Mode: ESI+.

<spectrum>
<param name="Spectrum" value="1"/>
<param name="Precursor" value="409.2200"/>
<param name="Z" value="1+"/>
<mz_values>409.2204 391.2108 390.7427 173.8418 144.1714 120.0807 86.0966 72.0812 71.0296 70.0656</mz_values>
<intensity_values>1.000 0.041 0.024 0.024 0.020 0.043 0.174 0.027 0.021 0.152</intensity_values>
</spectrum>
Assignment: Formula candidates: C21H28F3N4O+, score 0.23. Neutral losses: H2O to 391.2108. Low-mass fragments fit 120.0807 C8H10N+, 86.0966 C5H12N+, 72.0812 C4H10N+, 70.0656 C4H8N+. RT 207 s.

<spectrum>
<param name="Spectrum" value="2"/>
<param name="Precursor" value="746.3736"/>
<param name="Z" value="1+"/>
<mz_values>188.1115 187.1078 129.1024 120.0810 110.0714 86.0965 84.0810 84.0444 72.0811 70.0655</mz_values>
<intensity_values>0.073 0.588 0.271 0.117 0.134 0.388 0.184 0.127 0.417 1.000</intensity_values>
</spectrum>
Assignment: Low-mass fragments fit 129.1024 C6H13N2O+, 120.0810 C8H10N+, 110.0714 C5H8N3+, 86.0965 C5H12N+, 84.0810 C5H10N+, 84.0444 C4H6NO+, 72.0811 C4H10N+, 70.0655 C4H8N+. RT 210 s.

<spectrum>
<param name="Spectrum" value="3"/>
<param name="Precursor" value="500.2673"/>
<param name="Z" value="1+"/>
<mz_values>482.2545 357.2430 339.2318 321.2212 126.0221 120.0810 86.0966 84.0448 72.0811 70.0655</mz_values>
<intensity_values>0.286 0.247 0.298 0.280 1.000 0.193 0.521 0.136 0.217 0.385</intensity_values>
<label>"" "C23H33O3+" "C23H31O2+" "C23H29O+" "C2H8NO3S+" "C8H10N+" "C5H12N+" "C4H6NO+" "C4H10N+" "C4H8N+"</label>
</spectrum>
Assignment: Ion formula probably C25H42NO7S+. Confidence 0.59. RT 210 s.
